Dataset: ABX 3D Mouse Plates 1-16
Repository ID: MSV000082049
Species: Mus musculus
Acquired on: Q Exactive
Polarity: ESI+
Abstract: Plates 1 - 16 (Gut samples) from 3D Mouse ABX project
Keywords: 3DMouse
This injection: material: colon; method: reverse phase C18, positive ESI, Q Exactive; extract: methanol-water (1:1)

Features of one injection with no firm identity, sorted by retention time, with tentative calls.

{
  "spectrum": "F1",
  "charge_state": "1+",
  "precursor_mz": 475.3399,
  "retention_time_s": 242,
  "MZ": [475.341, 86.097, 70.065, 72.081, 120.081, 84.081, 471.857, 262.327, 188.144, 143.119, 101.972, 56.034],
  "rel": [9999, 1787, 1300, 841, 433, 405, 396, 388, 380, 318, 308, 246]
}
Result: Small ions: 120.081 C8H10N+, 86.097 C5H12N+, 84.081 C5H10N+, 72.081 C4H10N+, 70.065 C4H8N+. Possible markers: 120.081 (phenylalanine immonium), 86.097 (leucine or isoleucine immonium), 84.081 (lysine or pipecolate immonium). No formula scored well. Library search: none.

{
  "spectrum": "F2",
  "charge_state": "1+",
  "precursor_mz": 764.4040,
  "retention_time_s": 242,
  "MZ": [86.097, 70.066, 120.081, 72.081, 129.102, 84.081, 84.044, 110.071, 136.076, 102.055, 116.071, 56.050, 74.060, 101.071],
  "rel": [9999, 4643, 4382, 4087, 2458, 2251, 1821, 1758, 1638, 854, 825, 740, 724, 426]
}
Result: Small ions: 120.081 C8H10N+, 116.071 C5H10NO2+, 110.071 C5H8N3+, 102.055 C4H8NO2+, 86.097 C5H12N+, 84.081 C5H10N+, 84.044 C4H6NO+, 74.060 C3H8NO+, 72.081 C4H10N+, 70.066 C4H8N+, 56.050 C3H6N+. Possible markers: 120.081 (phenylalanine immonium), 110.071 (histidine immonium), 86.097 (leucine or isoleucine immonium). No formula scored well. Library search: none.

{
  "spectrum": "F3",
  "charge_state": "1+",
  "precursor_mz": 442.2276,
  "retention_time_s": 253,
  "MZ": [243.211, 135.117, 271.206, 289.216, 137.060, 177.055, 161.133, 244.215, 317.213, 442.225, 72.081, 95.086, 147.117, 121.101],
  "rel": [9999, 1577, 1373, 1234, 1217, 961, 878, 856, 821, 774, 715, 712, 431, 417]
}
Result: Small ions: 161.133 C12H17+, 135.117 C10H15+, 95.086 C7H11+, 72.081 C4H10N+. Ranked ion formulas (unconfirmed): C22H36NO6S+ (95% of fragment height). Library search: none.

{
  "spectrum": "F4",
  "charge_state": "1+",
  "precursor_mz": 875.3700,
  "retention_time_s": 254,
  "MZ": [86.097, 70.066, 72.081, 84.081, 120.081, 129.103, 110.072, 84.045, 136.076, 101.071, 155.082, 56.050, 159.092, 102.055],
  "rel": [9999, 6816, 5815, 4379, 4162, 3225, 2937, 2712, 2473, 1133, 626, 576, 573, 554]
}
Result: Small ions: 159.092 C10H11N2+, 155.082 C7H11N2O2+, 136.076 C8H10NO+, 129.103 C6H13N2O+, 120.081 C8H10N+, 110.072 C5H8N3+, 102.055 C4H8NO2+, 101.071 C4H9N2O+, 86.097 C5H12N+, 84.081 C5H10N+, 84.045 C4H6NO+, 72.081 C4H10N+, 70.066 C4H8N+, 56.050 C3H6N+. Possible markers: 136.076 (tyrosine immonium), 120.081 (phenylalanine immonium), 110.072 (histidine immonium). No formula scored well. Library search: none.

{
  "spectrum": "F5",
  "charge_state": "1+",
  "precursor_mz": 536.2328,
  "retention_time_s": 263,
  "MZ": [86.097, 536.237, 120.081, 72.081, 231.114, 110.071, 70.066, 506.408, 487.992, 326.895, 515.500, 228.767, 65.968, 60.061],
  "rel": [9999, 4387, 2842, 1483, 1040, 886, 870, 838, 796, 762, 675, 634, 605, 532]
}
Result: Small ions: 120.081 C8H10N+, 110.071 C5H8N3+, 86.097 C5H12N+, 72.081 C4H10N+, 70.066 C4H8N+. Possible markers: 120.081 (phenylalanine immonium), 86.097 (leucine or isoleucine immonium). Ranked ion formulas (unconfirmed): C36H30N3O2+ (61% of fragment height). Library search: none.

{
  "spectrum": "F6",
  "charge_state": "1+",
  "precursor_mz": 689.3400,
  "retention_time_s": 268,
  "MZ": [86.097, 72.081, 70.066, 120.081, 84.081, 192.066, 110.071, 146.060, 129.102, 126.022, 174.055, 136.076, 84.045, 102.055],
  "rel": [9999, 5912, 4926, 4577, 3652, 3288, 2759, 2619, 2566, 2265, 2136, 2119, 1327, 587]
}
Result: Small ions: 136.076 C8H10NO+, 129.102 C6H13N2O+, 120.081 C8H10N+, 110.071 C5H8N3+, 102.055 C4H8NO2+, 86.097 C5H12N+, 84.081 C5H10N+, 84.045 C4H6NO+, 72.081 C4H10N+, 70.066 C4H8N+. Possible markers: 136.076 (tyrosine immonium), 120.081 (phenylalanine immonium), 110.071 (histidine immonium). No formula scored well. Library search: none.

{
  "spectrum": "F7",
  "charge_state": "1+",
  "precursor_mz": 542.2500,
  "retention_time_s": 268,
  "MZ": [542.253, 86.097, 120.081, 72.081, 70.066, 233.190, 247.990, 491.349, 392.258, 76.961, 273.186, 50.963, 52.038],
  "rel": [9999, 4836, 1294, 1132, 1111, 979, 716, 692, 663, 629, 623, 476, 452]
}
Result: Small ions: 120.081 C8H10N+, 86.097 C5H12N+, 72.081 C4H10N+, 70.066 C4H8N+. Possible markers: 120.081 (phenylalanine immonium), 86.097 (leucine or isoleucine immonium), 70.066 (proline immonium). No formula scored well. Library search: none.

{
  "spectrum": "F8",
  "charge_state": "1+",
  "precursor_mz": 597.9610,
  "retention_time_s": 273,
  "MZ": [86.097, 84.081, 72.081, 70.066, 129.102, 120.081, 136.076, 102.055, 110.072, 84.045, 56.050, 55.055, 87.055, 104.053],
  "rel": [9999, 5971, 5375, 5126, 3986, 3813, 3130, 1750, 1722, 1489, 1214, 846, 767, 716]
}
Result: Small ions: 136.076 C8H10NO+, 129.102 C6H13N2O+, 120.081 C8H10N+, 102.055 C4H8NO2+, 87.055 C3H7N2O+, 86.097 C5H12N+, 84.081 C5H10N+, 84.045 C4H6NO+, 72.081 C4H10N+, 70.066 C4H8N+, 56.050 C3H6N+, 55.055 C4H7+. Possible markers: 136.076 (tyrosine immonium), 120.081 (phenylalanine immonium), 86.097 (leucine or isoleucine immonium). No formula scored well. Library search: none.

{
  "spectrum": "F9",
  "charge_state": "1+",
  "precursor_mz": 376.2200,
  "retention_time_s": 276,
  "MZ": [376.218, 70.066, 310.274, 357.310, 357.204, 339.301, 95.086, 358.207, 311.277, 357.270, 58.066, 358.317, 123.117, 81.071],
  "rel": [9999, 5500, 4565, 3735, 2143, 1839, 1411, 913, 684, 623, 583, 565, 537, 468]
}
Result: Small ions: 123.117 C9H15+, 95.086 C7H11+, 81.071 C6H9+, 70.066 C4H8N+, 58.066 C3H8N+. Possible markers: 70.066 (proline immonium). No formula scored well. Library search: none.

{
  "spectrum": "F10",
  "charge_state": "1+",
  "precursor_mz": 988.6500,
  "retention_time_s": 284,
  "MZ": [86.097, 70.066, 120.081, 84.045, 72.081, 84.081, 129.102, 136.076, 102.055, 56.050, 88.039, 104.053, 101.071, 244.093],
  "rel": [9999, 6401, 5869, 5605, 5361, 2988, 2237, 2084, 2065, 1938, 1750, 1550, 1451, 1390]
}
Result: Small ions: 136.076 C8H10NO+, 129.102 C6H13N2O+, 120.081 C8H10N+, 102.055 C4H8NO2+, 101.071 C4H9N2O+, 88.039 C3H6NO2+, 86.097 C5H12N+, 84.081 C5H10N+, 84.045 C4H6NO+, 72.081 C4H10N+, 70.066 C4H8N+, 56.050 C3H6N+. Possible markers: 136.076 (tyrosine immonium), 120.081 (phenylalanine immonium), 86.097 (leucine or isoleucine immonium). No formula scored well. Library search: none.

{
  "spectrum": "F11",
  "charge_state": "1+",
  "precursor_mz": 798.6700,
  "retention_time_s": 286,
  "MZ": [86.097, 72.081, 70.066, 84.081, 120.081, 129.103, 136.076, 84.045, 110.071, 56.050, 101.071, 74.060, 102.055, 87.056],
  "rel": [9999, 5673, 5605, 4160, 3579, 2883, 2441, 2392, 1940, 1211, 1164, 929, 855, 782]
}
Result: Small ions: 136.076 C8H10NO+, 129.103 C6H13N2O+, 120.081 C8H10N+, 110.071 C5H8N3+, 102.055 C4H8NO2+, 101.071 C4H9N2O+, 87.056 C3H7N2O+, 86.097 C5H12N+, 84.081 C5H10N+, 84.045 C4H6NO+, 74.060 C3H8NO+, 72.081 C4H10N+, 70.066 C4H8N+, 56.050 C3H6N+. Possible markers: 136.076 (tyrosine immonium), 120.081 (phenylalanine immonium), 110.071 (histidine immonium). No formula scored well. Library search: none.

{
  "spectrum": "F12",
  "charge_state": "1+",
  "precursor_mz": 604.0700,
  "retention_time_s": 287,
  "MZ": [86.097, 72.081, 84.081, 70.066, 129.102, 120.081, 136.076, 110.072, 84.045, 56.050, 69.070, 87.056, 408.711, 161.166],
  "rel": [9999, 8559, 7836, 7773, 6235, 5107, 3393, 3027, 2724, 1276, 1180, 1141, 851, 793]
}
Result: Small ions: 136.076 C8H10NO+, 129.102 C6H13N2O+, 120.081 C8H10N+, 110.072 C5H8N3+, 87.056 C3H7N2O+, 86.097 C5H12N+, 84.081 C5H10N+, 84.045 C4H6NO+, 72.081 C4H10N+, 70.066 C4H8N+, 69.070 C5H9+, 56.050 C3H6N+. Possible markers: 136.076 (tyrosine immonium), 120.081 (phenylalanine immonium), 110.072 (histidine immonium). No formula scored well. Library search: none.

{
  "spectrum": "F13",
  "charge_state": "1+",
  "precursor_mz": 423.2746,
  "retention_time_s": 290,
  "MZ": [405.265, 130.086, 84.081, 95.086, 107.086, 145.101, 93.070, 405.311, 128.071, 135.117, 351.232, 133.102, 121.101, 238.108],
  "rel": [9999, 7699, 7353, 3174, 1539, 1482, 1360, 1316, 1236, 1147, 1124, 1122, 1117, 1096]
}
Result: Losses from the precursor: H2O to 405.265. Small ions: 145.101 C11H13+, 135.117 C10H15+, 133.102 C10H13+, 130.086 C6H12NO2+, 121.101 C9H13+, 107.086 C8H11+, 95.086 C7H11+, 93.070 C7H9+, 84.081 C5H10N+. Possible markers: 84.081 (lysine or pipecolate immonium). Ranked ion formulas (unconfirmed): C25H35N4O2+ (92% of fragment height). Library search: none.

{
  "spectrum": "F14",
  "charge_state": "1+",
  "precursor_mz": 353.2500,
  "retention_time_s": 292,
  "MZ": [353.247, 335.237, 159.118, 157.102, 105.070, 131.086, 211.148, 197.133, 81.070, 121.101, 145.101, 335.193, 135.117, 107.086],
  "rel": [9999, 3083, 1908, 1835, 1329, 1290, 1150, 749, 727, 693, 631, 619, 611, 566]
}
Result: Small ions: 159.118 C12H15+, 157.102 C12H13+, 145.101 C11H13+, 135.117 C10H15+, 131.086 C10H11+, 121.101 C9H13+, 107.086 C8H11+, 105.070 C8H9+, 81.070 C6H9+. No formula scored well. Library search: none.

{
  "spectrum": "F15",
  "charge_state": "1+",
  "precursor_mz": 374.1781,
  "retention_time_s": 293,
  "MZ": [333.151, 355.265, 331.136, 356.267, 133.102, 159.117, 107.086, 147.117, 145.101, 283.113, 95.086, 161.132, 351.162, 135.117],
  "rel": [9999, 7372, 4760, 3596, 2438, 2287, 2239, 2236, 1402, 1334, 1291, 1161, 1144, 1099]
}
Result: Small ions: 161.132 C12H17+, 159.117 C12H15+, 147.117 C11H15+, 145.101 C11H13+, 135.117 C10H15+, 133.102 C10H13+, 107.086 C8H11+, 95.086 C7H11+. No formula scored well. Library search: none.

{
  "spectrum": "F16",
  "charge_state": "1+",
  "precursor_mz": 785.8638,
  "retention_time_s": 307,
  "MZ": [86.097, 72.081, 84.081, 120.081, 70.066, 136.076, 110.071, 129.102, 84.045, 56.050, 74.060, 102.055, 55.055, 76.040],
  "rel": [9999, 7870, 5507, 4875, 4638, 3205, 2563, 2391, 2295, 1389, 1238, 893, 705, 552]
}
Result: Small ions: 136.076 C8H10NO+, 120.081 C8H10N+, 110.071 C5H8N3+, 102.055 C4H8NO2+, 86.097 C5H12N+, 84.081 C5H10N+, 84.045 C4H6NO+, 76.040 C2H6NO2+, 74.060 C3H8NO+, 72.081 C4H10N+, 70.066 C4H8N+, 56.050 C3H6N+, 55.055 C4H7+. Possible markers: 136.076 (tyrosine immonium), 120.081 (phenylalanine immonium), 110.071 (histidine immonium). No formula scored well. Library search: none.

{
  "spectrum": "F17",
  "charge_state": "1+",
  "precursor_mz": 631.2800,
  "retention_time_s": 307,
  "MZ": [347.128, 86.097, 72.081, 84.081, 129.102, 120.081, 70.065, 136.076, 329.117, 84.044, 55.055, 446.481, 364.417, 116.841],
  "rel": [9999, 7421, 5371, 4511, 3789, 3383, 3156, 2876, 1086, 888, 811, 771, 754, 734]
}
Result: Small ions: 136.076 C8H10NO+, 120.081 C8H10N+, 86.097 C5H12N+, 84.081 C5H10N+, 84.044 C4H6NO+, 72.081 C4H10N+, 70.065 C4H8N+, 55.055 C4H7+. Possible markers: 136.076 (tyrosine immonium), 120.081 (phenylalanine immonium), 86.097 (leucine or isoleucine immonium). Ranked ion formulas (unconfirmed): C39H39N2O6+ (86% of fragment height). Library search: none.

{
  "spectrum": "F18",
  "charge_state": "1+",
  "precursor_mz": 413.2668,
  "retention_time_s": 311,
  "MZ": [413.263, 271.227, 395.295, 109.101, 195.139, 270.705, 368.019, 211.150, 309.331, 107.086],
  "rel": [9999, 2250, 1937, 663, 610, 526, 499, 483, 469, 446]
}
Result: Small ions: 109.101 C8H13+, 107.086 C8H11+. No formula scored well. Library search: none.

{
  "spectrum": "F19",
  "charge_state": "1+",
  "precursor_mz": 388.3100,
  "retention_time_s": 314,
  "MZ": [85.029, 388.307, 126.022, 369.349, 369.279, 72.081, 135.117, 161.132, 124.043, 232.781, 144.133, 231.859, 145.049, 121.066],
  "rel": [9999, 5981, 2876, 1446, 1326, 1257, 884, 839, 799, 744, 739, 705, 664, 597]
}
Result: Small ions: 161.132 C12H17+, 135.117 C10H15+, 121.066 C8H9O+, 85.029 C4H5O2+, 72.081 C4H10N+. No formula scored well. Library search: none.

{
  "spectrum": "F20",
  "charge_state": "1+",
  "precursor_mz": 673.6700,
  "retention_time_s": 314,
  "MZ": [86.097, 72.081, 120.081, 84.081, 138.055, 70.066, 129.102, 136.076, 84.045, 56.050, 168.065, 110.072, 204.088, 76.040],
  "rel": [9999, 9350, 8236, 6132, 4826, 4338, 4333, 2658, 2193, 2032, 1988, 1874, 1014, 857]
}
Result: Small ions: 138.055 C7H8NO2+, 136.076 C8H10NO+, 129.102 C6H13N2O+, 120.081 C8H10N+, 110.072 C5H8N3+, 86.097 C5H12N+, 84.081 C5H10N+, 84.045 C4H6NO+, 76.040 C2H6NO2+, 72.081 C4H10N+, 70.066 C4H8N+, 56.050 C3H6N+. Possible markers: 136.076 (tyrosine immonium), 120.081 (phenylalanine immonium), 110.072 (histidine immonium). No formula scored well. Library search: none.

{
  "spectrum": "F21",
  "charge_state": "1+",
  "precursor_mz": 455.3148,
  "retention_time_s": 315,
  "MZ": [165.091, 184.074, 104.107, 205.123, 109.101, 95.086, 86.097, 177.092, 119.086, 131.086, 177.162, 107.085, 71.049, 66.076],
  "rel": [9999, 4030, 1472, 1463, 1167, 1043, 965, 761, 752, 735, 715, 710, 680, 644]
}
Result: Small ions: 131.086 C10H11+, 119.086 C9H11+, 109.101 C8H13+, 107.085 C8H11+, 104.107 C5H14NO+, 95.086 C7H11+, 86.097 C5H12N+, 71.049 C4H7O+. No formula scored well. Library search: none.

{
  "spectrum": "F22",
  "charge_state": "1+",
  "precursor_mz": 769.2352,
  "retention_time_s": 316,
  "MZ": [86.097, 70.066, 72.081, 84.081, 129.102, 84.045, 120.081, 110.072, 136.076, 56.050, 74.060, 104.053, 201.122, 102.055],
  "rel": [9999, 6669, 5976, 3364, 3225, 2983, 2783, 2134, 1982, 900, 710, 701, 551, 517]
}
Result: Small ions: 129.102 C6H13N2O+, 120.081 C8H10N+, 110.072 C5H8N3+, 102.055 C4H8NO2+, 86.097 C5H12N+, 84.081 C5H10N+, 84.045 C4H6NO+, 74.060 C3H8NO+, 72.081 C4H10N+, 70.066 C4H8N+, 56.050 C3H6N+. Possible markers: 120.081 (phenylalanine immonium), 110.072 (histidine immonium), 86.097 (leucine or isoleucine immonium). No formula scored well. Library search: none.

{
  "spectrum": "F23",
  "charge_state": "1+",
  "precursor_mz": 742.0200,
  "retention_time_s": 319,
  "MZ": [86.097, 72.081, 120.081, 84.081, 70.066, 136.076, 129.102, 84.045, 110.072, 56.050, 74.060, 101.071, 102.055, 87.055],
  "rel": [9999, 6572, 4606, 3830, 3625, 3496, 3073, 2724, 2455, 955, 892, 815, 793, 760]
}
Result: Small ions: 136.076 C8H10NO+, 129.102 C6H13N2O+, 120.081 C8H10N+, 110.072 C5H8N3+, 102.055 C4H8NO2+, 101.071 C4H9N2O+, 87.055 C3H7N2O+, 86.097 C5H12N+, 84.081 C5H10N+, 84.045 C4H6NO+, 74.060 C3H8NO+, 72.081 C4H10N+, 70.066 C4H8N+, 56.050 C3H6N+. Possible markers: 136.076 (tyrosine immonium), 120.081 (phenylalanine immonium), 110.072 (histidine immonium). No formula scored well. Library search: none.

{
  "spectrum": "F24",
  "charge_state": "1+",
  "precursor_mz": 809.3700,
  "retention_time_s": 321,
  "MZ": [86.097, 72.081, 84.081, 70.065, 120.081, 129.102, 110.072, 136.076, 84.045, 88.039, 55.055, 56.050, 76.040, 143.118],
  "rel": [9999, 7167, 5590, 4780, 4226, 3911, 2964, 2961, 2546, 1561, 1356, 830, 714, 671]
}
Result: Small ions: 143.118 C7H15N2O+, 136.076 C8H10NO+, 129.102 C6H13N2O+, 120.081 C8H10N+, 88.039 C3H6NO2+, 86.097 C5H12N+, 84.081 C5H10N+, 84.045 C4H6NO+, 76.040 C2H6NO2+, 72.081 C4H10N+, 70.065 C4H8N+, 56.050 C3H6N+, 55.055 C4H7+. Possible markers: 136.076 (tyrosine immonium), 120.081 (phenylalanine immonium), 86.097 (leucine or isoleucine immonium). No formula scored well. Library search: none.

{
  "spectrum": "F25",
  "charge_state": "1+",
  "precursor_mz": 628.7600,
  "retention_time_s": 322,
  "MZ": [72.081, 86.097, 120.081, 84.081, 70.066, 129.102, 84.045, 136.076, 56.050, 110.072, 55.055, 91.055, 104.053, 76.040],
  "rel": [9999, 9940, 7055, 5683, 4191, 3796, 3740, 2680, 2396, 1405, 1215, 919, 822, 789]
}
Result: Small ions: 136.076 C8H10NO+, 120.081 C8H10N+, 91.055 C7H7+, 86.097 C5H12N+, 84.081 C5H10N+, 84.045 C4H6NO+, 76.040 C2H6NO2+, 72.081 C4H10N+, 70.066 C4H8N+, 56.050 C3H6N+, 55.055 C4H7+. Possible markers: 136.076 (tyrosine immonium), 120.081 (phenylalanine immonium), 86.097 (leucine or isoleucine immonium). No formula scored well. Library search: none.

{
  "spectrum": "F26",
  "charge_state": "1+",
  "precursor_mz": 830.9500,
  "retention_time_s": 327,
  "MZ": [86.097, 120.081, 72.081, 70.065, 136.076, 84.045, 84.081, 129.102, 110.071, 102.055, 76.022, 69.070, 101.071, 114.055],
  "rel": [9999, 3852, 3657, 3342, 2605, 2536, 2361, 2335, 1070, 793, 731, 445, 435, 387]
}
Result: Small ions: 120.081 C8H10N+, 110.071 C5H8N3+, 102.055 C4H8NO2+, 86.097 C5H12N+, 84.081 C5H10N+, 84.045 C4H6NO+, 72.081 C4H10N+, 70.065 C4H8N+. Possible markers: 120.081 (phenylalanine immonium), 86.097 (leucine or isoleucine immonium), 84.081 (lysine or pipecolate immonium). No formula scored well. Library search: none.

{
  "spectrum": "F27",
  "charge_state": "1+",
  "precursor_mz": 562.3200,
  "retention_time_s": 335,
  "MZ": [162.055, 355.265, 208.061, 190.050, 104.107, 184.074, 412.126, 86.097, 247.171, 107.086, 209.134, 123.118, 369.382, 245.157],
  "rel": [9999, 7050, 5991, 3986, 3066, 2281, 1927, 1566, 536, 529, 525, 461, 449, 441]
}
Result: Ranked ion formulas (unconfirmed): C31H48NO6S+ (81% of fragment height). Assuming C31H48NO6S+: peaks explained: 355.265 C24H35O2+, 247.171 C16H23O2+, 245.157 C13H25O2S+, 208.061 C10H10NO4+, 190.050 C10H8NO3+, 162.055 C9H8NO2+, 123.118 C9H15+, 107.086 C8H11+, 104.107 C5H14NO+, 86.097 C5H12N+. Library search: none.

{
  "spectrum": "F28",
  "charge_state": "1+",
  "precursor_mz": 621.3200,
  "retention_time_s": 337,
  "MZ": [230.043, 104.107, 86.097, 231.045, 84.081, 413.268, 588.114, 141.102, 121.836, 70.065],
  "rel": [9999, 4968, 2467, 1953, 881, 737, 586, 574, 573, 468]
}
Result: Small ions: 104.107 C5H14NO+, 86.097 C5H12N+, 84.081 C5H10N+. Possible markers: 104.107 (choline), 86.097 (leucine or isoleucine immonium). No formula scored well. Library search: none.

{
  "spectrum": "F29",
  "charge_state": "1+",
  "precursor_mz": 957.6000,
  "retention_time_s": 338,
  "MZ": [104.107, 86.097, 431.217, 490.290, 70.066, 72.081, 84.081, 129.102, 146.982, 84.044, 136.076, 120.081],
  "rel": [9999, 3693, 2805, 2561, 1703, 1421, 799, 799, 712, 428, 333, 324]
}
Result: Small ions: 129.102 C6H13N2O+, 104.107 C5H14NO+, 86.097 C5H12N+, 84.081 C5H10N+, 72.081 C4H10N+, 70.066 C4H8N+. Possible markers: 104.107 (choline), 86.097 (leucine or isoleucine immonium), 70.066 (proline immonium). No formula scored well. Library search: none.
